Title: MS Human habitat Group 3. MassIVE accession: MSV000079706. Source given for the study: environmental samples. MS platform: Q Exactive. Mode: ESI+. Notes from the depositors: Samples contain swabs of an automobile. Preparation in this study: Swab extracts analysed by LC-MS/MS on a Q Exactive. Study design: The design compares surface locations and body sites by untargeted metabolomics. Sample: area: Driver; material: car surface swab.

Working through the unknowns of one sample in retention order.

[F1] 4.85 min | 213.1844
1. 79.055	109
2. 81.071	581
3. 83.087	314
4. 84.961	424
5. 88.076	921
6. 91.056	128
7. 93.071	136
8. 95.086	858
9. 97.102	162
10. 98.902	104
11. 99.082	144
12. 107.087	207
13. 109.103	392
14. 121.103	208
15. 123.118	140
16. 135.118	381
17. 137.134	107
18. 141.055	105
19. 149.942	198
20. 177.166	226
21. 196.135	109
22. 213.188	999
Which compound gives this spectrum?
By mass alone: 97.102 C7H13+, 95.086 C7H11+.

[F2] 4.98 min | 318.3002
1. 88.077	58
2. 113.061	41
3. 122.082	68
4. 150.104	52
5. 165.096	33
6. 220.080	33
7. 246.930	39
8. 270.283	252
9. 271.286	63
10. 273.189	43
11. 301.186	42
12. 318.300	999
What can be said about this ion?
Ion formula probably C18H40NO3+. The call may need more than this one scan.

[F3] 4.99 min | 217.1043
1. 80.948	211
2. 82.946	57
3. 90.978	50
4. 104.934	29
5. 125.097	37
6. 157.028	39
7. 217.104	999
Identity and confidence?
Reads as inorganic or metal-containing ion. (p = 0.80)

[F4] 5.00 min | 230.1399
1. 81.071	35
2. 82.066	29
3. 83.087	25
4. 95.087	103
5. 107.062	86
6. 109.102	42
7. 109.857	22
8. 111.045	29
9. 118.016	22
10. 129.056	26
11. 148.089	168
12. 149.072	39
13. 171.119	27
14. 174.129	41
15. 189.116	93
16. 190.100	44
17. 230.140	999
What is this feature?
Ion formula probably C12H16N5+. The call may need more than this one scan.

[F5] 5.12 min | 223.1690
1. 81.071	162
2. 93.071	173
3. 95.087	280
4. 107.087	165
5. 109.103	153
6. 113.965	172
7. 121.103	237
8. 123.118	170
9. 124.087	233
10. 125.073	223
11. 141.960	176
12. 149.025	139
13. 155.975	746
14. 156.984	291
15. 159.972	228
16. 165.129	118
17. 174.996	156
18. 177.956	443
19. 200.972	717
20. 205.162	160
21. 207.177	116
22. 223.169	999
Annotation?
Ion formula probably C14H23O2+. Some main peaks are unassigned, so the spectrum may be mixed.

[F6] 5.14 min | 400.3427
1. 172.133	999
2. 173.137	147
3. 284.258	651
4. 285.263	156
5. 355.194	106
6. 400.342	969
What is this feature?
Ranked ion formulas (unconfirmed): C23H46NO4+, score 0.76. If right, neutral C23H45NO4, [M+H]+. Assuming C23H46NO4+: peaks explained: 284.258 C17H34NO2+, 172.133 C9H18NO2+.

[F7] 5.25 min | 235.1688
1. 81.071	27 [C6H9+]
2. 83.086	24 [C6H11+]
3. 93.071	21
4. 95.087	34
5. 97.103	15
6. 107.087	17
7. 109.102	21 [C8H13+]
8. 121.103	29
9. 123.046	16
10. 123.119	15
11. 133.102	9 [C10H13+]
12. 135.119	24
13. 137.134	11 [C10H17+]
14. 149.134	16
15. 161.134	9 [C12H17+]
16. 163.150	11
17. 179.107	207 [C11H15O2+]
18. 180.113	26
19. 217.199	20
20. 219.211	24
21. 235.169	999 [precursor]
Best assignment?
C15H23O2+; most likely C15H22O2 as [M+H]+. No structure assigned. (p = 0.79)

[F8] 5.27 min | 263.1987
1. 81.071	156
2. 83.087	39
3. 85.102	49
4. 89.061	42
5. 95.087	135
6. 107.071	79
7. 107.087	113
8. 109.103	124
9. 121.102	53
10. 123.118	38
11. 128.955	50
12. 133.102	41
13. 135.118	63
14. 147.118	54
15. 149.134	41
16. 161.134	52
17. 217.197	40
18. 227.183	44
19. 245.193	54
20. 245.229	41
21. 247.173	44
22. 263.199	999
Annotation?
By mass alone: 107.071 C4H11O3+.

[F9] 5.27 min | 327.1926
1. 81.071	105
2. 83.086	174 [C6H11+]
3. 89.061	33
4. 93.071	83
5. 95.017	168
6. 95.086	166 [C7H11+]
7. 97.102	187 [C7H13+]
8. 107.087	43
9. 109.102	138 [C8H13+]
10. 111.118	79 [C8H15+]
11. 121.102	51 [C9H13+]
12. 123.118	42 [C9H15+]
13. 133.087	36
14. 133.102	39 [C10H13+]
15. 147.118	36
16. 161.134	39 [C12H17+]
17. 165.129	31
18. 175.149	35 [C13H19+]
19. 245.229	72
20. 263.241	33
21. 283.172	34
22. 327.193	999 [precursor]
Annotation?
Ion formula probably C19H28NaO3+. This ion alone may not settle the call. (p = 0.90)

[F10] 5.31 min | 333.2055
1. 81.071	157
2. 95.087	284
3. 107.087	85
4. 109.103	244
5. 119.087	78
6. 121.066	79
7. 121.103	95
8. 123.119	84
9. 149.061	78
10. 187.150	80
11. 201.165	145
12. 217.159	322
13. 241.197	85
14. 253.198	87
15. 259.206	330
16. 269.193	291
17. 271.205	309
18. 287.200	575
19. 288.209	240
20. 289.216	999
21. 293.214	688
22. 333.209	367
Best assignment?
C20H29O4+; most likely C20H28O4 as [M+H]+. No structure assigned.

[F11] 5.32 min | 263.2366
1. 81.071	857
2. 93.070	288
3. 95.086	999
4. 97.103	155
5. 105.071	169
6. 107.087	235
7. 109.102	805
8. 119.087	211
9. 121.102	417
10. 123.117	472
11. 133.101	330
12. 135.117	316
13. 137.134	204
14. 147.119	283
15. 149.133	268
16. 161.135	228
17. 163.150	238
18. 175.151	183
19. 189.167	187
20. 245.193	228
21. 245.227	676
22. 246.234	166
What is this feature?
Ranked ion formulas (unconfirmed): C18H31O+, score 0.96. Assuming C18H31O+: peaks explained: 245.227 C18H29+, 149.133 C11H17+, 135.117 C10H15+, 133.101 C10H13+, 123.117 C9H15+, 121.102 C9H13+, 119.087 C9H11+, 109.102 C8H13+, 95.086 C7H11+, 93.070 C7H9+, 81.071 C6H9+. Neutral losses: H2O to 245.227.

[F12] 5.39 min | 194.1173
1. 81.071	35
2. 89.060	88
3. 93.071	25
4. 95.087	50
5. 97.066	25
6. 107.051	31
7. 107.087	32
8. 109.103	25
9. 111.082	37
10. 113.964	153
11. 121.103	48
12. 123.119	25
13. 125.097	23 [C8H13O+]
14. 131.974	93
15. 133.087	34
16. 135.044	442 [C8H7O2+]
17. 135.119	32
18. 136.049	46
19. 146.096	142 [C10H12N+]
20. 174.130	110
21. 177.164	58
22. 194.118	999 [precursor]
Identity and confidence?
C11H16NO2+; most likely C11H15NO2 as [M+H]+. No structure assigned. (p = 0.80)

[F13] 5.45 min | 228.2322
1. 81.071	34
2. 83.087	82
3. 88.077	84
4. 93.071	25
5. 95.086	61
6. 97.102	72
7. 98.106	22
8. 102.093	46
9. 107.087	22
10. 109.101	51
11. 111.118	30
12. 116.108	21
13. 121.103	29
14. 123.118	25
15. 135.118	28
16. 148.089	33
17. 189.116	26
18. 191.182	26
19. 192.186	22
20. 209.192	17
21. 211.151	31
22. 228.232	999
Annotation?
Ion formula C14H30NO+; adduct and structure open. This scan alone may not settle the call.

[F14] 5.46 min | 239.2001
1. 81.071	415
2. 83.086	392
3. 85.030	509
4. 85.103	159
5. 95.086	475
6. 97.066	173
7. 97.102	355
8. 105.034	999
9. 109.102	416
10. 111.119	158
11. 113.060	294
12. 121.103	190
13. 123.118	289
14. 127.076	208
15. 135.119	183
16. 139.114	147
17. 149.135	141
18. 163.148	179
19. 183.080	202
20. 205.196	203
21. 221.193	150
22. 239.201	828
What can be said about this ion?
Ion formula C15H27O2+; adduct and structure open.

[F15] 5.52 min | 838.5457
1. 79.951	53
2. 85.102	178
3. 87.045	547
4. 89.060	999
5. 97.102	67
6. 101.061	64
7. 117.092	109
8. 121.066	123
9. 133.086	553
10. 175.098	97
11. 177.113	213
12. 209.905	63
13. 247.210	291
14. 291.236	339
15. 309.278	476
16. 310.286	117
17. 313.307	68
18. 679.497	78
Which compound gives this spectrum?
By mass alone: 133.086 C6H13O3+, 89.060 C4H9O2+, 87.045 C4H7O2+.

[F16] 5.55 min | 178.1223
1. 81.070	77 [C6H9+]
2. 88.023	44
3. 91.056	114
4. 95.087	77
5. 105.072	31
6. 109.103	35
7. 113.965	46
8. 119.049	439 [C8H7O+]
9. 120.054	42
10. 121.102	21 [C9H13+]
11. 123.118	28 [C9H15+]
12. 128.952	24
13. 133.067	13
14. 133.103	34
15. 135.119	35
16. 137.082	66
17. 147.046	39
18. 155.977	25
19. 161.062	68
20. 161.132	49
21. 178.122	999 [precursor]
Best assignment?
Ion formula C11H16NO+; adduct and structure open. This scan alone may not settle the call. (p = 0.94)

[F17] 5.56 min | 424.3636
1. 85.103	155
2. 89.060	999
3. 133.086	503
4. 177.115	97
5. 239.149	235 [C10H23O6+]
6. 281.141	66
7. 365.194	218
8. 407.336	212
9. 408.348	76
Annotation?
[M+NH4]+ of C22H46O6; a weak lead is Laureth-5, CCCCCCCCCCCCOCCOCCOCCOCCOCCO or something close to it. Likely class: Organooxygen compounds. This scan alone may not settle the call. (p = 0.63)

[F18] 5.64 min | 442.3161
1. 85.103	281
2. 89.060	346
3. 90.978	60
4. 93.071	49 [C7H9+]
5. 109.102	38
6. 121.065	523 [C8H9O+]
7. 122.069	49
8. 133.086	212
9. 149.025	85
10. 165.091	417 [C10H13O2+]
11. 166.097	84
12. 177.114	40
13. 179.073	120 [C13H9N+•]
14. 209.120	93
15. 271.128	39
16. 271.154	999
17. 272.157	165
18. 291.237	93
19. 299.154	85
20. 328.234	71
21. 337.187	51
22. 374.242	96
Annotation?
Ion formula probably C24H44NO6+. The call may need more than this one scan. (p = 0.57)

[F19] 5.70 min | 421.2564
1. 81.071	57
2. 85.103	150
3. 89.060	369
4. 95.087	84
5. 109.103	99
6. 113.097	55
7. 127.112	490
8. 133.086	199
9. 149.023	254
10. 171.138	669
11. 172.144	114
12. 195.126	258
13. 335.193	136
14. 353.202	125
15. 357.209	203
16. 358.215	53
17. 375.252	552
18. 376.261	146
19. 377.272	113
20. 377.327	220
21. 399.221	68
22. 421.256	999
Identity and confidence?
Neutral losses: CH2O2 to 375.252. By mass alone: 133.086 C6H13O3+, 127.112 C8H15O+, 89.060 C4H9O2+.

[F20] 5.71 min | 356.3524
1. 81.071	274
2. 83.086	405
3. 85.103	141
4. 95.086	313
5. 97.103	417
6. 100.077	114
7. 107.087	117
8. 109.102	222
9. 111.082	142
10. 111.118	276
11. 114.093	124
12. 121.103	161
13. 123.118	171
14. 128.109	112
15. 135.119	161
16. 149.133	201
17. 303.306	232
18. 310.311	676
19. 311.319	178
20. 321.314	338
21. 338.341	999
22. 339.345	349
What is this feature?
Ion formula C22H46NO2+; adduct and structure open.

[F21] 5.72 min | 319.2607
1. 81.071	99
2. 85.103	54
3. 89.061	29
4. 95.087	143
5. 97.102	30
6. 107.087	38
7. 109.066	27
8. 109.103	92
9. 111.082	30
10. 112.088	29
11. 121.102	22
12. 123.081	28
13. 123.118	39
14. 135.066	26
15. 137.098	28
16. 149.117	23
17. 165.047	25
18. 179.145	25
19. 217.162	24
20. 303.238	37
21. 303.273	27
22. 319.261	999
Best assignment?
Ion formula C19H36NaO2+; adduct and structure open. This scan alone may not settle the call.

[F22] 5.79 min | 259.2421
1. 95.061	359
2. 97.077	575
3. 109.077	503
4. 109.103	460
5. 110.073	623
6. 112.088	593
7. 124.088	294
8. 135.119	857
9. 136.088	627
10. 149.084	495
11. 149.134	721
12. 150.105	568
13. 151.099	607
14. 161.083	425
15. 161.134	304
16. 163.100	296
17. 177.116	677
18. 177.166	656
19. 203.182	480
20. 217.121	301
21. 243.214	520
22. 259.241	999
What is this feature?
Ion formula probably C19H31+. Some main peaks are unassigned, so the spectrum may be mixed.
